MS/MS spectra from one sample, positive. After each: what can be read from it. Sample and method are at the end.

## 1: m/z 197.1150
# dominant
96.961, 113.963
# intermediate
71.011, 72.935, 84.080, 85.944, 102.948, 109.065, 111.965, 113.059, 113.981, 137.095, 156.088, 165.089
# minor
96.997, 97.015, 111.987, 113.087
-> Neutral losses: CH4O to 165.089, C2H4O2 to 137.095. tR 9.9 min.

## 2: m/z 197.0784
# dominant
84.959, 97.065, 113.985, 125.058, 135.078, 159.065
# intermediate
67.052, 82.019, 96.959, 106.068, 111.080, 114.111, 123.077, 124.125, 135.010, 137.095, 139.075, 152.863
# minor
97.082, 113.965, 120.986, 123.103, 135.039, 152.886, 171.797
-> Tentative composition C8H14NaO4+. Estimated probability 0.73. tR 9.7 min.
Annotated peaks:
159.065 C7H11O4+
139.075 C8H11O2+
135.078 C7H12NaO+
125.058 C5H10NaO2+
123.077 C6H12NaO+
111.080 C7H11O+
97.065 C6H9O+

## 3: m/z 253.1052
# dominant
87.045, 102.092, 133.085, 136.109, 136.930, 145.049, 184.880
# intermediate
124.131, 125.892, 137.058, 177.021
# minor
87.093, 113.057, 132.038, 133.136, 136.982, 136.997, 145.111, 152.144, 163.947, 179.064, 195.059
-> Low-mass fragments fit 102.092 C5H12NO+. tR 9.8 min.

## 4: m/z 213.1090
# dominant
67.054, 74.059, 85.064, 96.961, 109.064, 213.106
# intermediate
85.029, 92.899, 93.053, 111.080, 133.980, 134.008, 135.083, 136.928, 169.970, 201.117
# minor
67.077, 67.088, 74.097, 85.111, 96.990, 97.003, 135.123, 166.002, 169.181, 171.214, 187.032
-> Unassigned. tR 9.7 min.

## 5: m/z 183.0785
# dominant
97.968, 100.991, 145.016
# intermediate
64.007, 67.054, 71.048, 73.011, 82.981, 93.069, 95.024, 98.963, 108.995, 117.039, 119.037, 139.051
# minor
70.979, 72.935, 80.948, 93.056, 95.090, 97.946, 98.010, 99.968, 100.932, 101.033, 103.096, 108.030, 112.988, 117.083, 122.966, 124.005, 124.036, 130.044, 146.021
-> Tentative composition C6H16O4P+. A better scan would help confirm this. Some main peaks are unassigned, so the spectrum may be mixed. tR 10.0 min.

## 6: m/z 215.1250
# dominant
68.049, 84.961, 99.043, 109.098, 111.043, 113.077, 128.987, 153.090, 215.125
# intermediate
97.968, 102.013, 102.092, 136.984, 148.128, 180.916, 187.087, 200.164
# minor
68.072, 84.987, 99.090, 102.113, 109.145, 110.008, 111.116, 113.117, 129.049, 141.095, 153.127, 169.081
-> Low-mass fragments fit 68.049 C4H6N+. tR 10.0 min.

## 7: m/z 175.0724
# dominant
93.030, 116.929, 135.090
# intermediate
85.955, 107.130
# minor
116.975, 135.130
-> Tentative composition C9H12NaO2+. This ion alone may not settle the call. Some main peaks are unassigned, so the spectrum may be mixed. tR 9.7 min.

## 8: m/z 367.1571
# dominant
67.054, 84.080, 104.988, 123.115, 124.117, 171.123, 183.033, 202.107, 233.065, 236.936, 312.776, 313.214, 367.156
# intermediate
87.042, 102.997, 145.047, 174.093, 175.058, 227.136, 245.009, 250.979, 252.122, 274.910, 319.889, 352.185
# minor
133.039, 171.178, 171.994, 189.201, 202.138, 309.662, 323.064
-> Low-mass fragments fit 171.123 C7H15N4O+, 84.080 C5H10N+, 67.054 C5H7+. Often a marker: 84.080 (lysine or pipecolate immonium); isomers are possible. tR 10.0 min.

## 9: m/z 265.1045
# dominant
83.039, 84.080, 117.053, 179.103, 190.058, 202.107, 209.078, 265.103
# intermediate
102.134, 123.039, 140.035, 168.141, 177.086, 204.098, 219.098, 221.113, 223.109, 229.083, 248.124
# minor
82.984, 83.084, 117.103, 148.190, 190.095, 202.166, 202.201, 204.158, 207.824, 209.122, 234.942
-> Neutral losses: 2 H2O to 229.083, CO2 to 221.113, CH2O2 to 219.098, C3H2O3 to 179.103. Low-mass fragments fit 84.080 C5H10N+. Often a marker: 84.080 (lysine or pipecolate immonium); isomers are possible. tR 9.9 min.

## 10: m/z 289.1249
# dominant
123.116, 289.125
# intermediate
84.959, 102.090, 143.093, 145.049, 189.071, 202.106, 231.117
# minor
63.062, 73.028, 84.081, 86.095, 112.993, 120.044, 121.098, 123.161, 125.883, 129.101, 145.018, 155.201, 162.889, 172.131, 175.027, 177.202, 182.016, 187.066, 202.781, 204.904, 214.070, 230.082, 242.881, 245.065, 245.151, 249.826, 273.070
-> Low-mass fragments fit 123.116 C9H15+, 84.081 C5H10N+, 73.028 C3H5O2+. Often a marker: 84.081 (lysine or pipecolate immonium); isomers are possible. tR 9.7 min.

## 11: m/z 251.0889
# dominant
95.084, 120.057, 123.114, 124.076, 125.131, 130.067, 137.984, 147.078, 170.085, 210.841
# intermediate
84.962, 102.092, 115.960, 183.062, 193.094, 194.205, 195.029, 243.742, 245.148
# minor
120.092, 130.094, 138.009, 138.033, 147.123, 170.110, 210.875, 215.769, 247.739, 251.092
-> Unknown. tR 10.0 min.

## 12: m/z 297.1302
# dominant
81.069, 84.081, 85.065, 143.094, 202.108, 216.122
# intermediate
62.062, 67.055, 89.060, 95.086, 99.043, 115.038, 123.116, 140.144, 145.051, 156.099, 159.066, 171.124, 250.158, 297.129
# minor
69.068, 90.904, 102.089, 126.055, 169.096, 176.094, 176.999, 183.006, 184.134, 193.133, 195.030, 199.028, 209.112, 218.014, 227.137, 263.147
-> Low-mass fragments fit 126.055 C6H8NO2+, 123.116 C9H15+, 89.060 C4H9O2+, 85.065 C5H9O+, 84.081 C5H10N+, 81.069 C6H9+. Often a marker: 89.060 (polyethylene glycol unit), 84.081 (lysine or pipecolate immonium); isomers are possible. tR 9.7 min.

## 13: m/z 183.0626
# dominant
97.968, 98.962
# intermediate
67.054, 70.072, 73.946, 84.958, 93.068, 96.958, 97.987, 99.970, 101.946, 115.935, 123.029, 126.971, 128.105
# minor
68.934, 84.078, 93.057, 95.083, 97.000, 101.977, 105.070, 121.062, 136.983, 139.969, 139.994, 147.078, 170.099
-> Low-mass fragments fit 67.054 C5H7+. tR 9.7 min.

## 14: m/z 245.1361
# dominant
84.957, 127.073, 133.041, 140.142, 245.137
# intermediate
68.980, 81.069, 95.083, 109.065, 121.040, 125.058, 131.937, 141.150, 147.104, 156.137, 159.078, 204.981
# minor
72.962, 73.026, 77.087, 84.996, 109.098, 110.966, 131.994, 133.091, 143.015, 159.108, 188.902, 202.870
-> Low-mass fragments fit 140.142 C9H18N+, 81.069 C6H9+. tR 9.8 min.

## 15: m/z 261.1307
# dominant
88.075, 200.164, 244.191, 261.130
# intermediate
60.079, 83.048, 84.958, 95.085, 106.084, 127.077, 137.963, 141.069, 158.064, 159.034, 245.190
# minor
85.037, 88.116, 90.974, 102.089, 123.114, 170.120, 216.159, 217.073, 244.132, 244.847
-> Low-mass fragments fit 95.085 C7H11+, 88.075 C4H10NO+. tR 9.7 min.

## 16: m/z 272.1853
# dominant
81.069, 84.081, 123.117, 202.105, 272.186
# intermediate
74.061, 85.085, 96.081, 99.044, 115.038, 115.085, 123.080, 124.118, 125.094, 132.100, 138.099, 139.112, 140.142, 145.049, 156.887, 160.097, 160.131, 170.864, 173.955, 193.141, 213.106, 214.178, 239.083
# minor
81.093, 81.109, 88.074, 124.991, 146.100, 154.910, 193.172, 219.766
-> C14H26NO4+; most likely C14H25NO4 as [M+H]+. No structure assigned. tR 9.9 min.

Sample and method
Sample origin: Homo sapiens
MS platform: 6540 Q-TOF LC/MS
Preparation in this study: Intracellular metabolites extracted with cold acetonitrile/water and methanol:ACN:water; HSS T3 C18 reversed-phase UPLC, Agilent 6540 Q-TOF, positive mode, data-dependent MS/MS.
Sample: material: MAIT cells (CD161+ TCR Va7.2+), intracellular extract; treatment: anti-CD3/CD28 antibodies; time: 16 h
Study: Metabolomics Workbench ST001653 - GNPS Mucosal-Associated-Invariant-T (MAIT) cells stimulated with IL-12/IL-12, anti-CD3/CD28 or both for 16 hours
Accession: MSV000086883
